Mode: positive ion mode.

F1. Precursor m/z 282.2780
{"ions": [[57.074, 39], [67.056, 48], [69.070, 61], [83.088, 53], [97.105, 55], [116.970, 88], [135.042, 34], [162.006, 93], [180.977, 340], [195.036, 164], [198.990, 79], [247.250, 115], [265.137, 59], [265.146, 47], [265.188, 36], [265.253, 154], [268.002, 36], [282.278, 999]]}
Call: Best ion formula, uncertain: C18H36NO+. RT 689 s.

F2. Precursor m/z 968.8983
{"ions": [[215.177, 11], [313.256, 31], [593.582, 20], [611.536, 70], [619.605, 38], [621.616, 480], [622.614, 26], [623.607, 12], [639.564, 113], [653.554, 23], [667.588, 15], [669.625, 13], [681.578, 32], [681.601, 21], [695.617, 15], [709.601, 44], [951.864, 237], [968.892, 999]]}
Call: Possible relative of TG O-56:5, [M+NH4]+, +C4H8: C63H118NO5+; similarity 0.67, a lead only. RT 690 s.

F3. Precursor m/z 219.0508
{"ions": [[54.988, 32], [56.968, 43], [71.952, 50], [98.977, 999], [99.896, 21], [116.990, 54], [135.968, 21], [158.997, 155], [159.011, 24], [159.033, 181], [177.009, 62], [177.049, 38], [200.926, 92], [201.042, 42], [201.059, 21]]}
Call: Likely metal adduct ion. Estimated probability 0.60. RT 694 s.

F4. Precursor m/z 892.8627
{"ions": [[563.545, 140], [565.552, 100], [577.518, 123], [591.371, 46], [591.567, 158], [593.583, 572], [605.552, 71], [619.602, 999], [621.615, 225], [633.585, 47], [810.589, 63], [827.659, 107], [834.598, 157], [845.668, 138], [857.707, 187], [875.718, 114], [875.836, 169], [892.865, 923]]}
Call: Best ion formula, uncertain: C57H114NO5+. RT 695 s.
Fragment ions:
m/z 892.865 C57H114NO5+ precursor
m/z 621.615 C41H81O3+
m/z 619.602 C41H79O3+
m/z 593.583 C39H77O3+
m/z 565.552 C37H73O3+
m/z 563.545 C37H71O3+

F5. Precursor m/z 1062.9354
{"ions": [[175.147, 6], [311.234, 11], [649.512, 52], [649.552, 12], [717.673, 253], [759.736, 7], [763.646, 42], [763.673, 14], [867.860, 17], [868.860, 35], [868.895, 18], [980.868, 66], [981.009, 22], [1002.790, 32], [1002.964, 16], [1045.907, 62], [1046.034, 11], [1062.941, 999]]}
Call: Best ion formula, uncertain: C69H124NO6+. Estimated probability 0.80. RT 698 s.
Fragment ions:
m/z 1062.941 C69H124NO6+ precursor
m/z 980.868 C63H114NO6+ loss of C6H10
m/z 868.860 C62H110N+ loss of C7H14O6
m/z 763.646 C50H85NO4+•
m/z 717.673 C47H89O4+
m/z 649.552 C44H73O3+
m/z 649.512 C42H67NO4+•

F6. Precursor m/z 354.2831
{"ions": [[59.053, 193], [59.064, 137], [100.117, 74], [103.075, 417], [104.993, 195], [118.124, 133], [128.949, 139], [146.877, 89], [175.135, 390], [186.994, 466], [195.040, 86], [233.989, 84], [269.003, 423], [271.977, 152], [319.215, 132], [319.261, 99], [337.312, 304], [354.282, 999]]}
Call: By mass alone: 118.124 C6H16NO+. RT 700 s.

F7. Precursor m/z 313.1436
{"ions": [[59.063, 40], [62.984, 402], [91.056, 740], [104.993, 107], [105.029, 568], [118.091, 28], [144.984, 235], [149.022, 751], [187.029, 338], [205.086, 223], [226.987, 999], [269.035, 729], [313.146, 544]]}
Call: Ion C19H21O4+, likely [M+H]+ of C19H20O4; structure open. Some main peaks are unassigned, so the spectrum may be mixed. RT 702 s.

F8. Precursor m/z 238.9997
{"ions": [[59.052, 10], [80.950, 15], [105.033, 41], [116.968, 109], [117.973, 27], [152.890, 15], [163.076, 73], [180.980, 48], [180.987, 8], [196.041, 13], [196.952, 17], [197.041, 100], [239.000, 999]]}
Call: Reads as calcium adduct ion (CaC4H11N2O5S+). Estimated probability 0.59. RT 709 s.

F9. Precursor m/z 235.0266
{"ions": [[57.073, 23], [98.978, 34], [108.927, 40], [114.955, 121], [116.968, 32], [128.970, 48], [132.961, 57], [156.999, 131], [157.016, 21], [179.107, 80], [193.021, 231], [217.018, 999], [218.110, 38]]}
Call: Losses from the precursor: H2O to 217.018. Formula candidates: C8H11O6S+, score 0.10. RT 785 s.

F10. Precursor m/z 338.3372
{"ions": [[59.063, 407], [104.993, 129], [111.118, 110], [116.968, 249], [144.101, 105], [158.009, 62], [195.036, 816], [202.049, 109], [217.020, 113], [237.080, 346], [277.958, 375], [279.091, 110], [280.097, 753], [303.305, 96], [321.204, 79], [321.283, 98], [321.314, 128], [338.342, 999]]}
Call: Losses from the precursor: NH3 to 321.314. By mass alone: 111.118 C8H15+. RT 801 s.

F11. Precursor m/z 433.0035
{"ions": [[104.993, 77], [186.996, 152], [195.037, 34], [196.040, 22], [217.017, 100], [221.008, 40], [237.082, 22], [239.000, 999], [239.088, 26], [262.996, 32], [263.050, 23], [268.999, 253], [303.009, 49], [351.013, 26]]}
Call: Formula candidates: C12H15KN2O11P+, score 0.33. RT 825 s.

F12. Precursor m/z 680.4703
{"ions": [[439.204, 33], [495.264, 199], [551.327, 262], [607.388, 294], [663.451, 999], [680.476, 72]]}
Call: Formula candidates: C35H70NO9S+, score 0.11. RT 900 s.

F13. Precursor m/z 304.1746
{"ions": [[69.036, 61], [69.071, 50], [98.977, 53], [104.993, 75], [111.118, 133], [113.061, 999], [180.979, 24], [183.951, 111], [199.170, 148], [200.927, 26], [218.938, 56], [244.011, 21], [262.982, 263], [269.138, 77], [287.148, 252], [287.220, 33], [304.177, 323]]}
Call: Best ion formula, uncertain: C15H22N5O2+. The call may need more than this one scan. Estimated probability 0.75. RT 943 s.
Fragment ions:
m/z 304.177 C15H22N5O2+ precursor
m/z 269.138 C15H17N4O+ loss of H2O + NH3
m/z 113.061 C6H9O2+ loss of C9H13N5
m/z 111.118 C8H15+ loss of C7H7N5O2
Structure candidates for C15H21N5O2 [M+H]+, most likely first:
48% N=C(N)NCCCC1NC(=O)C(Cc2ccccc2)NC1=O
52% not listed

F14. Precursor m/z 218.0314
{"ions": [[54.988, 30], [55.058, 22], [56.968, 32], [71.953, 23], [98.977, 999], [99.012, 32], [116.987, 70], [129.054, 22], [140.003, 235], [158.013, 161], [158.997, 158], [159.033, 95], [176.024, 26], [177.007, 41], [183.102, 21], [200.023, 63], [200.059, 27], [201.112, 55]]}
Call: Reads as calcium adduct ion (CaC6H12NO5+). Estimated probability 0.62. RT 1089 s.

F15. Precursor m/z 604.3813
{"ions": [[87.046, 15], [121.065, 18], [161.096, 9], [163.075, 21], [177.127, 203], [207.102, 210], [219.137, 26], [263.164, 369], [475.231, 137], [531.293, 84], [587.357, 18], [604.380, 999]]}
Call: Formula candidates: C34H54NO8+, score 0.48. RT 1150 s.

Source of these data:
Organism: Mus musculus
Genotype: db/db diabetic
Method: positive ion mode
Health: diabetic
Material: Kidney
Title: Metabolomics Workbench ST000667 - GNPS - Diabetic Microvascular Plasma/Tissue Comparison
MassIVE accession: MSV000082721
